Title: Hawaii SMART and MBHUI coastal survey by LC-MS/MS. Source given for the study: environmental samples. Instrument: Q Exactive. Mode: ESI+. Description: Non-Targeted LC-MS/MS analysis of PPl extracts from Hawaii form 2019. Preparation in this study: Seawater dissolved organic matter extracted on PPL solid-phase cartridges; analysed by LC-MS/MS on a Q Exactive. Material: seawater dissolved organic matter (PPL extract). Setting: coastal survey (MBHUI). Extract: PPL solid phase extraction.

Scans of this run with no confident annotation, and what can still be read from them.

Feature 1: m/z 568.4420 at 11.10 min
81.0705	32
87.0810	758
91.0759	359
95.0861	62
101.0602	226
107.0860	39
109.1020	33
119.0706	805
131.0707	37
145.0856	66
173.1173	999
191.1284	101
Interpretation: Formula candidates: C29H62NO9+ (94% of fragment height). The first would be C29H58O9 as [M+NH4]+. Under C29H62NO9+: assigned ions: 191.1284 C9H19O4+, 173.1173 C9H17O3+, 145.0856 C7H13O3+, 119.0706 C5H11O3+, 101.0602 C5H9O2+, 95.0861 C7H11+, 91.0759 C4H11O2+, 87.0810 C5H11O+. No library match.

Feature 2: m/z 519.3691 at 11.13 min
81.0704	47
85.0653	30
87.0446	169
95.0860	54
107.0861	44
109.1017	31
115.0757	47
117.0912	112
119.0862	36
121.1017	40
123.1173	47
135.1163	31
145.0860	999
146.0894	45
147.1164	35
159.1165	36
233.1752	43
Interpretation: Low-mass fragments fit 145.0860 C7H13O3+, 117.0912 C6H13O2+, 95.0860 C7H11+, 87.0446 C4H7O2+. Formula candidates: C31H51O6+ (85% of fragment height). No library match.

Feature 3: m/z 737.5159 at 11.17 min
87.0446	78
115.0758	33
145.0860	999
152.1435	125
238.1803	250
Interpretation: Low-mass fragments fit 152.1435 C10H18N+, 145.0860 C7H13O3+, 87.0446 C4H7O2+. Formula candidates: C37H73N2O12+ (94% of fragment height). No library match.

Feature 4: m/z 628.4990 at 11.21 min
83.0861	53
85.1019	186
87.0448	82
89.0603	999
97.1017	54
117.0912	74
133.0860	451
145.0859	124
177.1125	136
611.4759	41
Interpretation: [M+NH4]+ of C32H66O10; a weak lead is CCCCCCCCCCCCCCOCCOCCOCCOCCOCCOCCOCCOCCOCCO or something close to it. Likely class: Organooxygen compounds.
Peak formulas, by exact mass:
- m/z 83.0861 C6H11+
- m/z 85.1019 C6H13+
- m/z 87.0448 C4H7O2+
- m/z 89.0603 C4H9O2+
- m/z 97.1017 C7H13+
- m/z 117.0912 C6H13O2+
- m/z 133.0860 C6H13O3+
- m/z 145.0859 C7H13O3+
- m/z 177.1125 C8H17O4+
- m/z 611.4759 C32H67O10+ loss of NH3
Chance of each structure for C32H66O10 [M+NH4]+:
- 68% CCCCCCCCCCCCCCOCCOCCOCCOCCOCCOCCOCCOCCOCCO
- 32% other

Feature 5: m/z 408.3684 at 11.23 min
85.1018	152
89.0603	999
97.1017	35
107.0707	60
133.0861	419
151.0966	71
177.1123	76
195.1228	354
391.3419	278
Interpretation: [M+NH4]+ of C22H46O5; a weak lead is 2-[2-[2-(2-tetradecoxyethoxy)ethoxy]ethoxy]ethanol, CCCCCCCCCCCCCCOCCOCCOCCOCCO or something close to it.
Peak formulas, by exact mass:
- m/z 85.1018 C6H13+
- m/z 107.0707 C4H11O3+
- m/z 151.0966 C6H15O4+
- m/z 195.1228 C8H19O5+
- m/z 391.3419 C22H47O5+ loss of NH3
Chance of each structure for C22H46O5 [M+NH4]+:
- 69% 2-[2-[2-(2-tetradecoxyethoxy)ethoxy]ethoxy]ethanol, CCCCCCCCCCCCCCOCCOCCOCCOCCO
- 31% other

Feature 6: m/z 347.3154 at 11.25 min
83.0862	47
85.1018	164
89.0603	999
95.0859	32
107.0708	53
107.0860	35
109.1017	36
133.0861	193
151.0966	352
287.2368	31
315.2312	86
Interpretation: [M+H]+ of C20H42O4; probably 2-[2-(2-tetradecoxyethoxy)ethoxy]ethanol, CCCCCCCCCCCCCCOCCOCCOCCO or a near isomer.
Peak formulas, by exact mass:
- m/z 83.0862 C6H11+
- m/z 85.1018 C6H13+
- m/z 107.0708 C4H11O3+
- m/z 151.0966 C6H15O4+
Chance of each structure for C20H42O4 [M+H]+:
- 71% 2-[2-(2-tetradecoxyethoxy)ethoxy]ethanol, CCCCCCCCCCCCCCOCCOCCOCCO
- 29% other

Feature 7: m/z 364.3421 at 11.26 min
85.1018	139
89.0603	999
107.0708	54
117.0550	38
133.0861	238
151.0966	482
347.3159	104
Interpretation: [M+NH4]+ of C20H42O4; a weak lead is 2-[2-(2-tetradecoxyethoxy)ethoxy]ethanol, CCCCCCCCCCCCCCOCCOCCOCCO or something close to it.
Peak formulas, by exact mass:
- m/z 85.1018 C6H13+
- m/z 107.0708 C4H11O3+
- m/z 151.0966 C6H15O4+
- m/z 347.3159 C20H43O4+ loss of NH3
Chance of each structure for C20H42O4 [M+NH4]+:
- 61% 2-[2-(2-tetradecoxyethoxy)ethoxy]ethanol, CCCCCCCCCCCCCCOCCOCCOCCO
- 39% other

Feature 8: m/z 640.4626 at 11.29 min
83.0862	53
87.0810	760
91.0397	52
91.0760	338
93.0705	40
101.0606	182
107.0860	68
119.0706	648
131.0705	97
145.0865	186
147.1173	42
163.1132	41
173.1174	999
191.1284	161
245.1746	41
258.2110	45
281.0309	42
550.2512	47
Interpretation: Low-mass fragments fit 173.1174 C9H17O3+, 145.0865 C7H13O3+, 131.0705 C6H11O3+, 119.0706 C5H11O3+, 107.0860 C8H11+, 91.0760 C4H11O2+, 91.0397 C3H7O3+, 87.0810 C5H11O+, 83.0862 C6H11+. No formula scored well. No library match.

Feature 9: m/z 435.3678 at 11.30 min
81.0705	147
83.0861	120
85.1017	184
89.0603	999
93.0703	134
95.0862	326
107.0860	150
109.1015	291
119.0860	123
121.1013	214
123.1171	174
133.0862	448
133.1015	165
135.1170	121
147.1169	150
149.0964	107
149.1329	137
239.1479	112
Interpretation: Tentative composition C24H51O6+. Another ion of the same compound would help confirm this.
Peak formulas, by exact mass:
- m/z 81.0705 C6H9+
- m/z 83.0861 C6H11+
- m/z 85.1017 C6H13+
- m/z 93.0703 C7H9+
- m/z 95.0862 C7H11+
- m/z 107.0860 C8H11+
- m/z 109.1015 C8H13+
- m/z 119.0860 C9H11+
- m/z 121.1013 C9H13+
- m/z 123.1171 C9H15+
- m/z 133.1015 C10H13+
- m/z 135.1170 C10H15+
- m/z 147.1169 C11H15+
- m/z 149.0964 C10H13O+
- m/z 149.1329 C11H17+

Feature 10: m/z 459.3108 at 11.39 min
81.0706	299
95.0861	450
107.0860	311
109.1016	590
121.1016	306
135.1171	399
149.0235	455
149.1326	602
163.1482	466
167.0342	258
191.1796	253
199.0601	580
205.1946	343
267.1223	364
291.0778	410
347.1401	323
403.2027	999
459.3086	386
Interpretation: Low-mass fragments fit 163.1482 C12H19+, 149.1326 C11H17+, 149.0235 C8H5O3+, 135.1171 C10H15+, 121.1016 C9H13+, 109.1016 C8H13+, 107.0860 C8H11+, 95.0861 C7H11+, 81.0706 C6H9+. Commonly read as 149.0235 (phthalate), though other structures fit. No formula scored well. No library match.

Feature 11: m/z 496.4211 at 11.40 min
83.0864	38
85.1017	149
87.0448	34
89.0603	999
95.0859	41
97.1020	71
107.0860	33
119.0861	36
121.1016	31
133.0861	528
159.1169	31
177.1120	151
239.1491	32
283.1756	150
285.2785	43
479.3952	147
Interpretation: [M+NH4]+ of C26H54O7; a weak lead is 3,6,9,12,15,18-Hexaoxadotriacontan-1-ol, CCCCCCCCCCCCCCOCCOCCOCCOCCOCCOCCO or something close to it.
Peak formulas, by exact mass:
- m/z 85.1017 C6H13+
- m/z 95.0859 C7H11+
- m/z 97.1020 C7H13+
- m/z 283.1756 C12H27O7+
- m/z 479.3952 C26H55O7+ loss of NH3
Chance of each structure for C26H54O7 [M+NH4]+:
- 58% 3,6,9,12,15,18-Hexaoxadotriacontan-1-ol, CCCCCCCCCCCCCCOCCOCCOCCOCCOCCOCCO
- 42% other

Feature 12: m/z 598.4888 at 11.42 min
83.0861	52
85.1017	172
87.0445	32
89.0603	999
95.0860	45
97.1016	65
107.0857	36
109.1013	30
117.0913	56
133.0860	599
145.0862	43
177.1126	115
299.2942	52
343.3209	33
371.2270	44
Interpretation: [M+NH4]+ of C31H64O9; a weak lead is CCCCCCCCCCCCCCCOCCOCCOCCOCCOCCOCCOCCOCCO or something close to it.
Peak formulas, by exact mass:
- m/z 83.0861 C6H11+
- m/z 85.1017 C6H13+
- m/z 95.0860 C7H11+
- m/z 97.1016 C7H13+
- m/z 117.0913 C6H13O2+
- m/z 145.0862 C7H13O3+
Chance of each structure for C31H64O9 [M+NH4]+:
- 67% CCCCCCCCCCCCCCCOCCOCCOCCOCCOCCOCCOCCOCCO
- 33% other

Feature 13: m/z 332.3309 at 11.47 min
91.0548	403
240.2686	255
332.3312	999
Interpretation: [M]+ of C23H42N: Benzyl-dimethyl-tetradecylammonium, CCCCCCCCCCCCCC[N+](C)(C)Cc1ccccc1, or an isomer much like it.
Peak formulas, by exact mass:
- m/z 91.0548 C7H7+
- m/z 240.2686 C16H34N+ loss of C7H8
- m/z 332.3312 C23H42N+ (precursor)
Chance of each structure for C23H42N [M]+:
- 97% Benzyl-dimethyl-tetradecylammonium, CCCCCCCCCCCCCC[N+](C)(C)Cc1ccccc1
- 3% other

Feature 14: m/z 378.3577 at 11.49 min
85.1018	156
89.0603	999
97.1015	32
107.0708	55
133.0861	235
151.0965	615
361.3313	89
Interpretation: [M+NH4]+ of C21H44O4; a weak lead is 2-[2-(2-pentadecoxyethoxy)ethoxy]ethanol, CCCCCCCCCCCCCCCOCCOCCOCCO or something close to it. Likely class: Organooxygen compounds.
Peak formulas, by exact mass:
- m/z 85.1018 C6H13+
- m/z 107.0708 C4H11O3+
- m/z 151.0965 C6H15O4+
Chance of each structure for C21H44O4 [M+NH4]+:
- 66% 2-[2-(2-pentadecoxyethoxy)ethoxy]ethanol, CCCCCCCCCCCCCCCOCCOCCOCCO
- 34% other

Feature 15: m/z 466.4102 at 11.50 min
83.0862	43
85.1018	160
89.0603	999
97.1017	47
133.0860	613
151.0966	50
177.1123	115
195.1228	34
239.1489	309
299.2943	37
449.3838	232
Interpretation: [M+NH4]+ of C25H52O6; a weak lead is CCCCCCCCCCCCCCCOCCOCCOCCOCCOCCO or something close to it. Likely class: Organooxygen compounds.
Peak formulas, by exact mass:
- m/z 83.0862 C6H11+
- m/z 85.1018 C6H13+
- m/z 97.1017 C7H13+
- m/z 151.0966 C6H15O4+
- m/z 239.1489 C10H23O6+
- m/z 449.3838 C25H53O6+ loss of NH3
Chance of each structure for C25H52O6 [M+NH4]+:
- 54% CCCCCCCCCCCCCCCOCCOCCOCCOCCOCCO
- 46% other

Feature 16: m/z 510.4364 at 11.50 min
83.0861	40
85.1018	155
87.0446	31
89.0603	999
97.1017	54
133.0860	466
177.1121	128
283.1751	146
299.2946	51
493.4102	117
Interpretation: [M+NH4]+ of C27H56O7; a weak lead is CCCCCCCCCCCCCCCOCCOCCOCCOCCOCCOCCO or something close to it.
Peak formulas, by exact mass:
- m/z 85.1018 C6H13+
- m/z 97.1017 C7H13+
- m/z 283.1751 C12H27O7+
- m/z 493.4102 C27H57O7+ loss of NH3
Chance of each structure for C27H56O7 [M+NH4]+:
- 51% CCCCCCCCCCCCCCCOCCOCCOCCOCCOCCOCCO
- 49% other

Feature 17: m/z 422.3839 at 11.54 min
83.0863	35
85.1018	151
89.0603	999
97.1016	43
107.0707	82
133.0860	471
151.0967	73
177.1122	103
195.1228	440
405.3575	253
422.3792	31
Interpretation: [M+NH4]+ of C23H48O5; a weak lead is 2-[2-[2-(2-pentadecoxyethoxy)ethoxy]ethoxy]ethanol, CCCCCCCCCCCCCCCOCCOCCOCCOCCO or something close to it. Likely class: Organooxygen compounds.
Peak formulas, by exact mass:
- m/z 85.1018 C6H13+
- m/z 97.1016 C7H13+
- m/z 107.0707 C4H11O3+
- m/z 151.0967 C6H15O4+
- m/z 195.1228 C8H19O5+
Chance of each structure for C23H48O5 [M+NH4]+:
- 52% 2-[2-[2-(2-pentadecoxyethoxy)ethoxy]ethoxy]ethanol, CCCCCCCCCCCCCCCOCCOCCOCCOCCO
- 48% other

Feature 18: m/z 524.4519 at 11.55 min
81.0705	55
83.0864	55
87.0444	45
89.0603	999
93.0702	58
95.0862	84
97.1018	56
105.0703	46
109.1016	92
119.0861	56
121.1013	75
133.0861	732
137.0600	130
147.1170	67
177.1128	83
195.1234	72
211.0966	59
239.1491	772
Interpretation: Likely formula C28H58O7 ([M+NH4]+, ion C28H62NO7+).
Peak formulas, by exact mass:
- m/z 81.0705 C6H9+
- m/z 83.0864 C6H11+
- m/z 87.0444 C4H7O2+
- m/z 93.0702 C7H9+
- m/z 95.0862 C7H11+
- m/z 97.1018 C7H13+
- m/z 105.0703 C8H9+
- m/z 109.1016 C8H13+
- m/z 119.0861 C9H11+
- m/z 121.1013 C9H13+
- m/z 137.0600 C8H9O2+
- m/z 147.1170 C11H15+
- m/z 195.1234 C8H19O5+
- m/z 239.1491 C10H23O6+
Chance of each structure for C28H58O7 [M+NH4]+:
- 24% CCCCCCCCCCCCCCCCOCCOCCOCCOCCOCCOCCO
- 3% CCCCCCCCCCCCCCCCC(O)COCCOCCOCCOCCOCCO (in silico)
- 73% other

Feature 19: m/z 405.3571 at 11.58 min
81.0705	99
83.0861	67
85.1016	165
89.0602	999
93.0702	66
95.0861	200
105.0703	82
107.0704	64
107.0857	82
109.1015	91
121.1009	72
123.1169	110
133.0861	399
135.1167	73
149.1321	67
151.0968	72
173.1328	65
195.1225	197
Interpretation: Likely formula C23H48O5 ([M+H]+, ion C23H49O5+). A better scan would help confirm this.
Peak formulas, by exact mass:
- m/z 81.0705 C6H9+
- m/z 83.0861 C6H11+
- m/z 85.1016 C6H13+
- m/z 93.0702 C7H9+
- m/z 95.0861 C7H11+
- m/z 105.0703 C8H9+
- m/z 107.0704 C4H11O3+
- m/z 107.0857 C8H11+
- m/z 109.1015 C8H13+
- m/z 121.1009 C9H13+
- m/z 123.1169 C9H15+
- m/z 135.1167 C10H15+
- m/z 149.1321 C11H17+
- m/z 151.0968 C6H15O4+
- m/z 173.1328 C13H17+
- m/z 195.1225 C8H19O5+
Chance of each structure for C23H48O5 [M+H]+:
- 31% 2-[2-[2-(2-pentadecoxyethoxy)ethoxy]ethoxy]ethanol, CCCCCCCCCCCCCCCOCCOCCOCCOCCO
- 4% CC(C)CCCC(C)CCCC(C)CCOCCOCCOCCOCCO
- 65% other

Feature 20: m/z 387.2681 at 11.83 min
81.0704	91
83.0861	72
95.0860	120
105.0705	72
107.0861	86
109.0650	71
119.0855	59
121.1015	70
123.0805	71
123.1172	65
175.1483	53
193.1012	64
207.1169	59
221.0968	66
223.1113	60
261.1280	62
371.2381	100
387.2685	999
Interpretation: Formula candidates: C28H35O+ (91% of fragment height). Under C28H35O+: peaks explained: 371.2381 C27H31O+, 261.1280 C19H17O+, 221.0968 C16H13O+, 207.1169 C16H15+, 193.1012 C15H13+, 175.1483 C13H19+, 123.1172 C9H15+, 123.0805 C8H11O+, 121.1015 C9H13+, 119.0855 C9H11+, 109.0650 C7H9O+, 107.0861 C8H11+, 105.0705 C8H9+, 95.0860 C7H11+, 83.0861 C6H11+, 81.0704 C6H9+. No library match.

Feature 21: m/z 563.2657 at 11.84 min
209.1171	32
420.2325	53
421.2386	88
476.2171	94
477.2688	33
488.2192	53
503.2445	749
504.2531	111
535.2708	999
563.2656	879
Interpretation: Tentative composition C34H35N4O4+.
Peak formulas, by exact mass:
- m/z 503.2445 C32H31N4O2+ loss of C2H4O2
- m/z 504.2531 C32H32N4O2+•
- m/z 535.2708 C33H35N4O3+ loss of CO
- m/z 563.2656 C34H35N4O4+ (precursor)
Chance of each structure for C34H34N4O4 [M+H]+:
- 20% C=CC1=C(C)c2cc3[nH]c(cc4nc(cc5[nH]c(cc1n2)c(C)c5CCC(=O)O)C(CCOC=O)=C4C)c(C)c3C=C
- 80% other

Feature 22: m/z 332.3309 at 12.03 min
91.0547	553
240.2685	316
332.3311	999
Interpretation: [M]+ of C23H42N: Benzyl-dimethyl-tetradecylammonium, CCCCCCCCCCCCCC[N+](C)(C)Cc1ccccc1, or an isomer much like it. Likely class: Benzene and substituted derivatives.
Peak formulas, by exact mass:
- m/z 91.0547 C7H7+
- m/z 240.2685 C16H34N+ loss of C7H8
- m/z 332.3311 C23H42N+ (precursor)
Chance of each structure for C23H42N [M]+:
- 97% Benzyl-dimethyl-tetradecylammonium, CCCCCCCCCCCCCC[N+](C)(C)Cc1ccccc1
- 3% other

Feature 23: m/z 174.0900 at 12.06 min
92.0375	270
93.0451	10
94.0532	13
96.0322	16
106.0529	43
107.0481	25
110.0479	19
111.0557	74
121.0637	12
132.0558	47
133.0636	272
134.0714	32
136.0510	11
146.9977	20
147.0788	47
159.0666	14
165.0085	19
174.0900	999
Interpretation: Mass differences fit HCN to 147.0788. Low-mass fragments fit 159.0666 C8H7N4+, 134.0714 C7H8N3+, 132.0558 C7H6N3+. No formula scored well. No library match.

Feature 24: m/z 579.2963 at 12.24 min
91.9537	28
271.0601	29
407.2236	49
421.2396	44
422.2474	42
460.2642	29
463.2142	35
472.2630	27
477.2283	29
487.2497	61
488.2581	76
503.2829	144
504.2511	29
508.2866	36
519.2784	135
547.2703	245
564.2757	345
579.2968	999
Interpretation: Likely formula C35H38N4O4 ([M+H]+, ion C35H39N4O4+). A better scan would help confirm this.
Peak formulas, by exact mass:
- m/z 460.2642 C33H34NO+
- m/z 463.2142 C29H27N4O2+
- m/z 487.2497 C32H31N4O+ loss of C3H8O3
- m/z 488.2581 C32H32N4O+•
- m/z 503.2829 C33H35N4O+ loss of C2H4O3
- m/z 508.2866 C34H38NO3+ loss of CHN3O
- m/z 564.2757 C34H36N4O4+•
- m/z 579.2968 C35H39N4O4+ (precursor)
Chance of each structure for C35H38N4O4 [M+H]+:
- 10% CCC1=C(C)C2=NC1=CC1=C(C)C3=C(O)CC(=C4NC(=C(C)C5=NC(=C2)C(C(C)=O)=C5C)C(C)C4CCC(=O)OC)C3=N1
- 4% CCC(O)=C1C2=NC(=C1C)C=C1NC(=C3CC(=O)C4=C(C)C(=CC5=NC(=C2)C(C)=C5CC)N=C34)C(CCC(=O)OC)C1C
- 86% other

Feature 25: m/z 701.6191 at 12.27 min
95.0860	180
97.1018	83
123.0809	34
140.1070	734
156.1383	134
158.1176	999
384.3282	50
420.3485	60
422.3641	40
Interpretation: Likely formula C44H80N2O4 ([M+H]+, ion C44H81N2O4+). A better scan would help confirm this.
Peak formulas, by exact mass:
- m/z 95.0860 C7H11+
- m/z 97.1018 C7H13+
- m/z 140.1070 C8H14NO+
- m/z 156.1383 C9H18NO+
- m/z 158.1176 C8H16NO2+
- m/z 384.3282 C26H42NO+
- m/z 420.3485 C26H46NO3+
- m/z 422.3641 C26H48NO3+
